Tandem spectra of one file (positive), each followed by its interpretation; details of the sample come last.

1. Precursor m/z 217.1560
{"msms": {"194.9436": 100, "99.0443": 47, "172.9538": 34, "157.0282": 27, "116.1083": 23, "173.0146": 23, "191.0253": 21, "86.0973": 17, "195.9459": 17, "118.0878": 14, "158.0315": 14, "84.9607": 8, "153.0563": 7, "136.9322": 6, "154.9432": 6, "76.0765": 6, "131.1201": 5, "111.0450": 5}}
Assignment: Ion formula C10H21N2O3+; adduct and structure open. A better scan would help confirm this. Some main peaks are unassigned, so the spectrum may be mixed. Elutes at 0.5 min.

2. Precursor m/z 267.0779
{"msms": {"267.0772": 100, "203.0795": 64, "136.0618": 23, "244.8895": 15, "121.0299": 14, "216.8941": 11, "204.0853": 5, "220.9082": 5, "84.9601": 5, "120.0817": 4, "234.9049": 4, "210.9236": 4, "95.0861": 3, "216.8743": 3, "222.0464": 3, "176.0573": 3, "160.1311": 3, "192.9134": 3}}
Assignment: Best ion formula, uncertain: C10H16N2NaO3S+. A better scan would help confirm this. Elutes at 0.5 min.
Chance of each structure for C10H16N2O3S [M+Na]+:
- Cyclo(L-Pro-OMet), C[S+]([O-])CCC1NC(=O)C2CCCN2C1=O 26%
- none of these 74%
Fragment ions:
- m/z 95.0861 C7H11+
- m/z 120.0817 C8H10N+
- m/z 203.0795 C9H12N2NaO2+ (loss of CH4OS)
- m/z 267.0772 C10H16N2NaO3S+ precursor

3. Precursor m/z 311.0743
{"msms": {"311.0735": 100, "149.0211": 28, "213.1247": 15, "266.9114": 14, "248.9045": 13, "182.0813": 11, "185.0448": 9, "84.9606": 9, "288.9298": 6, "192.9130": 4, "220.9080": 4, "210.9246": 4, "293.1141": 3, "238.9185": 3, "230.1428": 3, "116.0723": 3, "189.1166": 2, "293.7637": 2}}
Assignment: Ion C12H16NaO8+, likely [M+Na]+ of C12H16O8; structure open. Elutes at 0.6 min.

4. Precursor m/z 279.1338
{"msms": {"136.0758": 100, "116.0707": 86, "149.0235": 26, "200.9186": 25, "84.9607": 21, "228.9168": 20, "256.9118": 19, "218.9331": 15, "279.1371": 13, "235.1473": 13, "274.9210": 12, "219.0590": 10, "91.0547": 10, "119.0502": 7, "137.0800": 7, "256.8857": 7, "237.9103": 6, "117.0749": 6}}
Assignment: Ion C14H19N2O4+, likely [M+H]+ of C14H18N2O4; structure open. Likely class: Carboxylic acids and derivatives. A better scan would help confirm this. Elutes at 0.7 min.
Chance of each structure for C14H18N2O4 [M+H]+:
- tyrosyl-proline, NC(Cc1ccc(O)cc1)C(=O)N1CCCC1C(=O)O 16%
- none of these 84%
Fragment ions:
- m/z 91.0547 C7H7+
- m/z 116.0707 C5H10NO2+
- m/z 119.0502 C8H7O+
- m/z 136.0758 C8H10NO+
- m/z 149.0235 C8H5O3+
- m/z 279.1371 C14H19N2O4+ precursor

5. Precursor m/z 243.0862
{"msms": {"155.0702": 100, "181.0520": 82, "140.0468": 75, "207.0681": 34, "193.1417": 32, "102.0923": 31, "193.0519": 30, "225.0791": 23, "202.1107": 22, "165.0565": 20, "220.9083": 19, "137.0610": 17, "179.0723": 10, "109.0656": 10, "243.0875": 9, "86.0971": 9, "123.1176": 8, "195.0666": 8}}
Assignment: Ion formula C11H15O6+; adduct and structure open. A better scan would help confirm this. Elutes at 1.4 min.

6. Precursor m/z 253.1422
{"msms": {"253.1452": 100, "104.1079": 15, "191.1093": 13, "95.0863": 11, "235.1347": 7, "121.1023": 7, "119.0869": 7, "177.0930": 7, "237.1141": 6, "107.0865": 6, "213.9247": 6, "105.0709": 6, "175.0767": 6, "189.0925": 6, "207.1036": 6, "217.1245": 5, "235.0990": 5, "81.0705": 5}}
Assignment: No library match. No formula scored well. Low-mass fragments fit 95.0863 C7H11+, 81.0705 C6H9+. Elutes at 2.2 min.

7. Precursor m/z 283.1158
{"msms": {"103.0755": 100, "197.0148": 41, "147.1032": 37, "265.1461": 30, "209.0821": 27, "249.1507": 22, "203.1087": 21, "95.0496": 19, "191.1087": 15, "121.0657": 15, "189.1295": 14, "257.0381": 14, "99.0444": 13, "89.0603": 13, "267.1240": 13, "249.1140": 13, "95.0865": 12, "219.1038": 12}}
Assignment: Best ion formula, uncertain: C12H20NaO6+. Another ion of the same compound would help confirm this. Elutes at 2.3 min.

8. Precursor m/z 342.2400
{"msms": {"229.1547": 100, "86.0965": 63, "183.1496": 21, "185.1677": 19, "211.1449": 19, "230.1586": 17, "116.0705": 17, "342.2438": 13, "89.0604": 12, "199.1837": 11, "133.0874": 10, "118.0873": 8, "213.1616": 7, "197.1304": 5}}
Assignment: Tentatively diprotin A, CCC(C)C(N)C(=O)N1CCCC1C(=O)NC(C(=O)O)C(C)CC or a related isomer (C17H31N3O4, [M+H]+). Likely class: Carboxylic acids and derivatives. Elutes at 2.3 min.
Chance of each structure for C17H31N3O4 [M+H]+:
- diprotin A, CCC(C)C(N)C(=O)N1CCCC1C(=O)NC(C(=O)O)C(C)CC 15%
- none of these 85%
Fragment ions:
- m/z 86.0965 C5H12N+
- m/z 116.0705 C5H10NO2+
- m/z 183.1496 C10H19N2O+
- m/z 211.1449 C11H19N2O2+
- m/z 229.1547 C11H21N2O3+

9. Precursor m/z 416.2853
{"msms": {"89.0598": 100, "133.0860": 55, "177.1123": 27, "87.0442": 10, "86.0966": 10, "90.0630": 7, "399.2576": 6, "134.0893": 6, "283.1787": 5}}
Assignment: Ion C18H42NO9+, likely [M+NH4]+ of C18H38O9; structure open. Likely class: Organooxygen compounds. Elutes at 2.4 min.
Chance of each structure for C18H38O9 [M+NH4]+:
- 3,6,9,12,15,18,21,24-octaoxahexacosan-1-ol, CCOCCOCCOCCOCCOCCOCCOCCOCCO 41%
- none of these 59%
Fragment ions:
- m/z 87.0442 C4H7O2+
- m/z 89.0598 C4H9O2+
- m/z 133.0860 C6H13O3+
- m/z 177.1123 C8H17O4+
- m/z 399.2576 C18H39O9+ (loss of NH3)

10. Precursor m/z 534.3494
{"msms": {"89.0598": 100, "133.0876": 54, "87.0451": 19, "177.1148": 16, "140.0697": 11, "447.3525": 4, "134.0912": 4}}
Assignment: Ion C23H52NO12+, likely [M+NH4]+ of C23H48O12; structure open. A better scan would help confirm this. Elutes at 2.5 min.
Chance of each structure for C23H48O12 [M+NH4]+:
- COCCOCCOCCOCCOCCOCCOCCOCCOCCOCCOCCO 14%
- CC(O)COCCOCCOCCOCCOCCOCCOCCOCCOCCOCCO 7%
- none of these 79%
Fragment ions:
- m/z 89.0598 C4H9O2+
- m/z 177.1148 C11H15NO+•

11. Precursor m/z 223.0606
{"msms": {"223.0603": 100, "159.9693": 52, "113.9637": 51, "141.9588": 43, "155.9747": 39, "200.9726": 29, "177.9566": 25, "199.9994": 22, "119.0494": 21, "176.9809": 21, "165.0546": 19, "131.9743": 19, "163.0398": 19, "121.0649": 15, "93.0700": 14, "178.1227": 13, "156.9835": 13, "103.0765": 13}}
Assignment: Best ion formula, uncertain: C11H11O5+. This spectrum alone may not be enough to confirm it. Some main peaks are unassigned, so the spectrum may be mixed. Elutes at 2.5 min.

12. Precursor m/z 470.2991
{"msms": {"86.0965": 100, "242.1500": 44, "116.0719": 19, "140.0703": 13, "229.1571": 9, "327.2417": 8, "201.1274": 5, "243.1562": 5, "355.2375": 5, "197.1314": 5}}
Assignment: Ion C22H40N5O6+, likely [M+H]+ of C22H39N5O6; structure open. Elutes at 2.6 min.
Fragment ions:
- m/z 86.0965 C5H12N+
- m/z 140.0703 C7H10NO2+
- m/z 201.1274 C14H17O+
- m/z 242.1500 C11H20N3O3+

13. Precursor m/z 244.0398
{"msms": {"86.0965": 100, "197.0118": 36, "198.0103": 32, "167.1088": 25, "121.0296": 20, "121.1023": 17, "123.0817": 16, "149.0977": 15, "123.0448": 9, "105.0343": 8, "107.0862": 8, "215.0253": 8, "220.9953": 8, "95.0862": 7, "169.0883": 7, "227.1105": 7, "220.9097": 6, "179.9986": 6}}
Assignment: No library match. No formula scored well. Low-mass fragments fit 107.0862 C8H11+. Elutes at 2.6 min.

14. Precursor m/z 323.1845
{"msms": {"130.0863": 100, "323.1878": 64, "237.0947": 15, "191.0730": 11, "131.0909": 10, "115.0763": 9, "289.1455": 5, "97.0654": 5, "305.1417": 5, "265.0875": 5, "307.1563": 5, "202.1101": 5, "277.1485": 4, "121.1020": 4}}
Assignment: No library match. No formula scored well. Low-mass fragments fit 130.0863 C6H12NO2+, 97.0654 C6H9O+. Elutes at 2.7 min.

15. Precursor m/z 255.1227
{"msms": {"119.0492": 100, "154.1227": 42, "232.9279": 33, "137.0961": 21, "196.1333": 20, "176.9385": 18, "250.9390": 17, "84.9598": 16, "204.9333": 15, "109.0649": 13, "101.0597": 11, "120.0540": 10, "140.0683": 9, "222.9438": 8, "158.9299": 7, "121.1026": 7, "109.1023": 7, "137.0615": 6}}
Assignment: Ion C13H19O5+, likely [M+H]+ of C13H18O5; structure open. Some main peaks are unassigned, so the spectrum may be mixed. Elutes at 2.8 min.

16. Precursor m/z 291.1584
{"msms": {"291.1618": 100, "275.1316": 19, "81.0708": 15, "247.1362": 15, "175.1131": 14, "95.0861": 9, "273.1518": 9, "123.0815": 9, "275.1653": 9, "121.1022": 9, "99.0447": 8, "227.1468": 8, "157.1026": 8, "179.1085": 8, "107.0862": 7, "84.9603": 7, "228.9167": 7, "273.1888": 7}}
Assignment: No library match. No formula scored well. Low-mass fragments fit 107.0862 C8H11+, 99.0447 C5H7O2+, 95.0861 C7H11+. Elutes at 2.9 min.

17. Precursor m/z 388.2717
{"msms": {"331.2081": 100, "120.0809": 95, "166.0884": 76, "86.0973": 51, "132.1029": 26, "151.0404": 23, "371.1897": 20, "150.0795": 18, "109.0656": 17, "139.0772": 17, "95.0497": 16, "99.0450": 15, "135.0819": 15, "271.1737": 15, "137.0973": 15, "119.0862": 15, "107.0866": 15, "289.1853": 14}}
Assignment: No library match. No formula scored well. Low-mass fragments fit 120.0809 C8H10N+, 119.0862 C9H11+, 109.0656 C7H9O+, 95.0497 C6H7O+. Elutes at 3.0 min.

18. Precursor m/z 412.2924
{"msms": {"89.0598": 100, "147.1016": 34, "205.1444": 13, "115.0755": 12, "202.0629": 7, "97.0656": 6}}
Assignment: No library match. Candidate ion formulas, none certain: C19H42NO8+ (66% of fragment height). Low-mass fragments fit 147.1016 C7H15O3+, 115.0755 C6H11O2+, 97.0656 C6H9O+, 89.0598 C4H9O2+. Elutes at 3.1 min.

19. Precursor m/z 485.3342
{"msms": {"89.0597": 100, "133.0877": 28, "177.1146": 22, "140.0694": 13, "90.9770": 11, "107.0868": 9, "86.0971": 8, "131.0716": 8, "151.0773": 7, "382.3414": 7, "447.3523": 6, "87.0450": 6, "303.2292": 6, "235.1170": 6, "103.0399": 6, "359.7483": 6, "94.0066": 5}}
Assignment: Best ion formula, uncertain: C23H49O10+. Another ion of the same compound would help confirm this. Elutes at 3.2 min.
Fragment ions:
- m/z 87.0450 C4H7O2+
- m/z 89.0597 C4H9O2+
- m/z 103.0399 C4H7O3+
- m/z 235.1170 C10H19O6+

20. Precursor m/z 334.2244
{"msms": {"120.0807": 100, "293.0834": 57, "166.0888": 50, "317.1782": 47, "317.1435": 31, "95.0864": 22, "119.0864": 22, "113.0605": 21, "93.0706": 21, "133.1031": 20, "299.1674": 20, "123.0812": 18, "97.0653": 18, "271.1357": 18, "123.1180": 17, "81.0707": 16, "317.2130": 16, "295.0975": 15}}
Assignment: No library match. No formula scored well. Low-mass fragments fit 123.0812 C8H11O+, 120.0807 C8H10N+, 97.0653 C6H9O+, 93.0706 C7H9+. Elutes at 3.3 min.

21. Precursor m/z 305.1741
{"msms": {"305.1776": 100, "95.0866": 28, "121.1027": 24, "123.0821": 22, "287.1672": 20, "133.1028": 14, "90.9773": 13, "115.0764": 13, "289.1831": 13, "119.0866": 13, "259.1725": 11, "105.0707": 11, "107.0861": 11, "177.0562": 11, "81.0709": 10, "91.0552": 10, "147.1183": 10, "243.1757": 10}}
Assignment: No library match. No formula scored well. Low-mass fragments fit 107.0861 C8H11+. Elutes at 3.5 min.

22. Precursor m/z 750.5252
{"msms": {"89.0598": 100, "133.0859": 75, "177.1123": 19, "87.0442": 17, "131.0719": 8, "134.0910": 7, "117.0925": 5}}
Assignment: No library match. No formula scored well. Low-mass fragments fit 133.0859 C6H13O3+, 89.0598 C4H9O2+, 87.0442 C4H7O2+. Elutes at 3.8 min.

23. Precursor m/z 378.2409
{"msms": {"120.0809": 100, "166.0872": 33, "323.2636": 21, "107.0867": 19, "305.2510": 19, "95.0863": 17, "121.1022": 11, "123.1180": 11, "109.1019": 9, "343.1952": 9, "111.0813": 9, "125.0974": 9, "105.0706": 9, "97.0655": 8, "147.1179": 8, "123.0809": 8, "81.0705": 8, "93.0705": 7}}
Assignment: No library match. No formula scored well. Low-mass fragments fit 123.0809 C8H11O+, 120.0809 C8H10N+, 109.1019 C8H13+, 105.0706 C8H9+, 97.0655 C6H9O+, 95.0863 C7H11+, 93.0705 C7H9+, 81.0705 C6H9+. Elutes at 3.8 min.

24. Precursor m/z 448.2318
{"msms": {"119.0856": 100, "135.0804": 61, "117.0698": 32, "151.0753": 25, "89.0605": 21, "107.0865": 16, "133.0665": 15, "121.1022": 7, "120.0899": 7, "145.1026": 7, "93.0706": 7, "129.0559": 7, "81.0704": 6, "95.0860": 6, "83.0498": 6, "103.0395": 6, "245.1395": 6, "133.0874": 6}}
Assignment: Best ion formula, uncertain: C24H34NO7+. Elutes at 3.9 min.
Fragment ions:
- m/z 81.0704 C6H9+
- m/z 83.0498 C5H7O+
- m/z 93.0706 C7H9+
- m/z 95.0860 C7H11+
- m/z 103.0395 C4H7O3+
- m/z 107.0865 C8H11+
- m/z 117.0698 C9H9+
- m/z 119.0856 C9H11+
- m/z 121.1022 C9H13+
- m/z 135.0804 C9H11O+
- m/z 151.0753 C9H11O2+
- m/z 245.1395 C12H21O5+

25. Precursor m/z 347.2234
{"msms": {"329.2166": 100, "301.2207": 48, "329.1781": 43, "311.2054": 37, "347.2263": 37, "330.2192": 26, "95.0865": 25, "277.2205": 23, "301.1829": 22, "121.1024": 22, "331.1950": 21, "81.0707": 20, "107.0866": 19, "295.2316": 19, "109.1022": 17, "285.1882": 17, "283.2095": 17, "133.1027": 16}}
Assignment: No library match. No formula scored well. Elutes at 3.9 min.

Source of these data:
Species: Zea mays
MS platform: Q-Exactive
Preparation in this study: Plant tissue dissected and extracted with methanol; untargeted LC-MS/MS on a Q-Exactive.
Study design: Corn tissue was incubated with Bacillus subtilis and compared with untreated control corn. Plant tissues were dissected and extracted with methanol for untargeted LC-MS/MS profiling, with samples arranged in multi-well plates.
Material: corn plant tissue
Treatment: untreated control
Extract: methanol
Data set: Corn-Bacillus Interaction V
Tags: Metabolomics, LC-MS/MS, Corn, Plant Microbe interaction
